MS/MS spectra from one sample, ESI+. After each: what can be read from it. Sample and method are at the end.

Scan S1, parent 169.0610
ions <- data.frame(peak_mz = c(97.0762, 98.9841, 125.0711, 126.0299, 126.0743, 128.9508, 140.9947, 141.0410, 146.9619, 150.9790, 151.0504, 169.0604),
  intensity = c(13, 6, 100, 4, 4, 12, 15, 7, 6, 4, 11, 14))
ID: Tentative composition C7H9N2O3+. May be an in-source fragment. Eluted at 28 s.
Annotated peaks: 97.0762 C5H9N2+ loss of C2O3; 125.0711 C6H9N2O+ loss of CO2; 151.0504 C7H7N2O2+ loss of H2O; 169.0604 C7H9N2O3+ (precursor)

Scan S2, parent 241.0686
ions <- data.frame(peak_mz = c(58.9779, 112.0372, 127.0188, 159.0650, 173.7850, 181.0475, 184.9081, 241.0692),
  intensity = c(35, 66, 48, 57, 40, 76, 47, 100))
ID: Tentatively triacetin, CC(=O)OCC(COC(C)=O)OC(C)=O (C9H14O6, [M+Na]+). Eluted at 33 s.

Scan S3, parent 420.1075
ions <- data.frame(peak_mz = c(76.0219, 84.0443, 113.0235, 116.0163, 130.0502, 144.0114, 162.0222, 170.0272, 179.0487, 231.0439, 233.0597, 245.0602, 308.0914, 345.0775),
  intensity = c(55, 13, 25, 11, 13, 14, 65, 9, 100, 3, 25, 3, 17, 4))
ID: Likely formula C15H21N3O9S ([M+H]+, ion C15H22N3O9S+). Likely class: Carboxylic acids and derivatives. Eluted at 24 s.
Annotated peaks: 76.0219 C2H6NS+; 84.0443 C4H6NO+; 113.0235 C5H5O3+; 116.0163 C4H6NOS+; 130.0502 C5H8NO3+; 144.0114 C5H6NO2S+; 162.0222 C5H8NO3S+; 170.0272 C7H8NO2S+; 233.0597 C8H13N2O4S+; 308.0914 C10H18N3O6S+

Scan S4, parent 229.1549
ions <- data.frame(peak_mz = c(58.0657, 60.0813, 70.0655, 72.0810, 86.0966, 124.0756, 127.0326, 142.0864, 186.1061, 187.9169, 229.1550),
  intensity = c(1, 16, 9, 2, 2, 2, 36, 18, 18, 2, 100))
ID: Ion formula C11H21N2O3+; adduct and structure open. This scan alone may not settle the call. Eluted at 23 s.

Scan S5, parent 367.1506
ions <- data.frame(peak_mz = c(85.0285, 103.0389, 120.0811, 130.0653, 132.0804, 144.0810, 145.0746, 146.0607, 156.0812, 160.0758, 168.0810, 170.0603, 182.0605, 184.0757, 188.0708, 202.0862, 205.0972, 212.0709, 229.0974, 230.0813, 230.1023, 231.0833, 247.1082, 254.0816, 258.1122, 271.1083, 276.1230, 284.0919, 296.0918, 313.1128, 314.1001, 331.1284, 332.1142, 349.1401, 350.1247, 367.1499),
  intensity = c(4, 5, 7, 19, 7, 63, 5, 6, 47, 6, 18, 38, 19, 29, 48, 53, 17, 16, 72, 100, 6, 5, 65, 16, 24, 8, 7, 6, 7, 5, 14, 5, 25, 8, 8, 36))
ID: Likely 1-beta-D-Glucopyranosyl-L-tryptophan, NC(Cc1cn(C2OC(CO)C(O)C(O)C2O)c2ccccc12)C(=O)O or a close isomer (C17H22N2O7, [M+H]+). Eluted at 28 s.
Annotated peaks: 85.0285 C4H5O2+; 103.0389 C4H7O3+; 120.0811 C8H10N+; 130.0653 C9H8N+; 132.0804 C9H10N+; 144.0810 C10H10N+; 146.0607 C9H8NO+; 156.0812 C11H10N+; 160.0758 C10H10NO+; 168.0810 C12H10N+; 170.0603 C11H8NO+; 182.0605 C12H8NO+; 184.0757 C12H10NO+; 188.0708 C11H10NO2+; 202.0862 C12H12NO2+; 205.0972 C11H13N2O2+; 229.0974 C13H13N2O2+; 230.0813 C13H12NO3+; 247.1082 C13H15N2O3+; 254.0816 C15H12NO3+; 258.1122 C15H16NO3+; 271.1083 C15H15N2O3+ loss of C2H8O4; 276.1230 C15H18NO4+ loss of C2H5NO3; 284.0919 C16H14NO4+ loss of CH9NO3; 296.0918 C17H14NO4+ loss of H9NO3; 331.1284 C17H19N2O5+ loss of 2 H2O; 332.1142 C17H18NO6+ loss of H2O + NH3; 349.1401 C17H21N2O6+ loss of H2O; 350.1247 C17H20NO7+ loss of NH3; 367.1499 C17H23N2O7+ (precursor)
Structure candidates for C17H22N2O7 [M+H]+, most likely first: Tryptophan 2-C-mannoside, NC(Cc1c(C2OC(CO)C(O)C(O)C2O)[nH]c2ccccc12)C(=O)O, p=30%; O=C(O)C1Cc2c([nH]c3ccccc23)C(C(O)C(O)C(O)C(O)CO)N1, p=12%; 1-beta-D-Glucopyranosyl-L-tryptophan, NC(Cc1cn(C2OC(CO)C(O)C(O)C2O)c2ccccc12)C(=O)O, p=10%; none of these, p=48%

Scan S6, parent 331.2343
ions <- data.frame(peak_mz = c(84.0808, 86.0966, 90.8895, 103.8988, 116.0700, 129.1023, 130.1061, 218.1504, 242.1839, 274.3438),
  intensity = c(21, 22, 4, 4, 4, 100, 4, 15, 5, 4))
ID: Likely formula C15H30N4O4 ([M+H]+, ion C15H31N4O4+). Eluted at 26 s.
Annotated peaks: 84.0808 C5H10N+; 86.0966 C5H12N+; 129.1023 C6H13N2O+; 218.1504 C9H20N3O3+
Structure candidates for C15H30N4O4 [M+H]+, most likely first: Ile-Lys-Ala, CCC(C)C(N)C(=O)NC(CCCCN)C(=O)NC(C)C(=O)O, p=10%; Leu-Lys-Ala, CC(C)CC(N)C(=O)NC(CCCCN)C(=O)NC(C)C(=O)O, p=3%; none of these, p=87%

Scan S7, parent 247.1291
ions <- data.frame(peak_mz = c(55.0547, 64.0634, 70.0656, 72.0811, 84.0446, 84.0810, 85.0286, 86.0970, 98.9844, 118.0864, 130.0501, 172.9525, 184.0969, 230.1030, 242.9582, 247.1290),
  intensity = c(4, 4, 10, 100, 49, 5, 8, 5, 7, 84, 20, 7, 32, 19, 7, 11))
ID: Tentatively gamma-glutamylvaline, CC(C)C(NC(=O)CCC(N)C(=O)O)C(=O)O (C10H18N2O5, [M+H]+). Likely class: Carboxylic acids and derivatives. Eluted at 29 s.
Annotated peaks: 70.0656 C4H8N+; 72.0811 C4H10N+; 84.0446 C4H6NO+; 84.0810 C5H10N+; 85.0286 C4H5O2+; 86.0970 C5H12N+; 118.0864 C5H12NO2+; 130.0501 C5H8NO3+; 184.0969 C9H14NO3+ loss of CH5NO2; 230.1030 C10H16NO5+ loss of NH3; 247.1290 C10H19N2O5+ (precursor)
Structure candidates for C10H18N2O5 [M+H]+, most likely first: gamma-glutamylvaline, CC(C)C(NC(=O)CCC(N)C(=O)O)C(=O)O, p=70%; 2-amino-5-[[(1S)-1-carboxybutyl]amino]-5-oxopentanoic acid, CCCC(NC(=O)CCC(N)C(=O)O)C(=O)O, p=4%; none of these, p=26%

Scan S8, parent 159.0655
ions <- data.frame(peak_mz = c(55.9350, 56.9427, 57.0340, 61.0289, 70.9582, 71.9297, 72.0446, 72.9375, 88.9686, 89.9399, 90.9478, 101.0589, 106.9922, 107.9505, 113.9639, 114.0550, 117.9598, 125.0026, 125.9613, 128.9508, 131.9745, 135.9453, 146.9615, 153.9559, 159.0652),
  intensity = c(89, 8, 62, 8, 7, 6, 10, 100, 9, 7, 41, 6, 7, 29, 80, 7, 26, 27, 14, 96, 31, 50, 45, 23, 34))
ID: Tentative composition C7H11O4+. This scan alone may not settle the call. Some main peaks are unassigned, so the spectrum may be mixed. Eluted at 33 s.

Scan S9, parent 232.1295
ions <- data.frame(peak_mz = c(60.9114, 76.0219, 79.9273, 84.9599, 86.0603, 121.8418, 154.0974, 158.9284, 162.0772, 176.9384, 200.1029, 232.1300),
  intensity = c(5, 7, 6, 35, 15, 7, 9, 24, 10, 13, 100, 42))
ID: Likely formula C9H17N3O4 ([M+H]+, ion C9H18N3O4+). Likely class: Carboxylic acids and derivatives. This scan alone may not settle the call. Eluted at 29 s.
Annotated peaks: 86.0603 C4H8NO+; 154.0974 C7H12N3O+ loss of C2H6O3; 162.0772 C6H12NO4+ loss of C3H6N2; 200.1029 C8H14N3O3+ loss of CH4O; 232.1300 C9H18N3O4+ (precursor)

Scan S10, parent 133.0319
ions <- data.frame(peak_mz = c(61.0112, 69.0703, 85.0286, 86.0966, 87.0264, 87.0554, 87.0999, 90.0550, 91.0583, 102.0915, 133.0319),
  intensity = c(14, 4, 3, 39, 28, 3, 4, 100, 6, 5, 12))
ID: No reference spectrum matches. Formula: undetermined. Mass differences fit CH2O2 to 87.0264. Eluted at 20 s.

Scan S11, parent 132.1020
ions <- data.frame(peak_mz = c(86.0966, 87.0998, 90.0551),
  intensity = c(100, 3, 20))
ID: [M+H]+ of C6H13NO2; a weak lead is Leucine, CC(C)CC(N)C(=O)O or something close to it. Eluted at 23 s.
Annotated peaks: 86.0966 C5H12N+ loss of CH2O2; 90.0551 C3H8NO2+ loss of C3H6
Structure candidates for C6H13NO2 [M+H]+, most likely first: Leucine, CC(C)CC(N)C(=O)O, p=55%; Isoleucine, CCC(C)C(N)C(=O)O, p=6%; none of these, p=39%

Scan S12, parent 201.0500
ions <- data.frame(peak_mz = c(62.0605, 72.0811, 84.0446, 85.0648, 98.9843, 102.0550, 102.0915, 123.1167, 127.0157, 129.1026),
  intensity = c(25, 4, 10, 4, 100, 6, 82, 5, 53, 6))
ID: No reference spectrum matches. Formula: undetermined. Low-mass fragments fit 102.0550 C4H8NO2+, 84.0446 C4H6NO+, 62.0605 C2H8NO+. Eluted at 19 s.

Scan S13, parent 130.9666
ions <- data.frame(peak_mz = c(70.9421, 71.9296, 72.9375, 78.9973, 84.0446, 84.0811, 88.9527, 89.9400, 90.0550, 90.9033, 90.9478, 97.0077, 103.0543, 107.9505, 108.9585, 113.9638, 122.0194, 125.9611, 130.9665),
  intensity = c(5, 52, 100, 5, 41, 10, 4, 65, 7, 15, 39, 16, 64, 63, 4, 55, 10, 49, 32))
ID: Likely iron adduct ion: FeC2H5NO2+. Eluted at 33 s.

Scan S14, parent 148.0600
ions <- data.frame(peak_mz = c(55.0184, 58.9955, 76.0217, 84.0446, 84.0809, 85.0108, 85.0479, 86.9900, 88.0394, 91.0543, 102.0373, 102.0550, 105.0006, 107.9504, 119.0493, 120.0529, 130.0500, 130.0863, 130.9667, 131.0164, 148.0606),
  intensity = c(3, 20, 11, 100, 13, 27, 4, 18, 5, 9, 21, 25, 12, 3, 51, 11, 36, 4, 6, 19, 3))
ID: [M+H]+ of C5H9NO4: glutamic acid, NC(CCC(=O)O)C(=O)O. Eluted at 22 s.

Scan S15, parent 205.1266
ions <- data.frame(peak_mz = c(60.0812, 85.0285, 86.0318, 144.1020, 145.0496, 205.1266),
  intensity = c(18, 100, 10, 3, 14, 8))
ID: Ion formula C9H18NO4+; adduct and structure open. Likely class: Carboxylic acids and derivatives. What was isolated is the M+1 isotope of that ion. Eluted at 20 s.

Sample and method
Sample origin: Mus musculus
MS platform: Q Exactive
Preparation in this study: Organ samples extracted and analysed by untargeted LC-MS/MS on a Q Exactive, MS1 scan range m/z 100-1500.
Sex: female
Material: lung
Data set: ABX 3D Mouse Plates 22-28
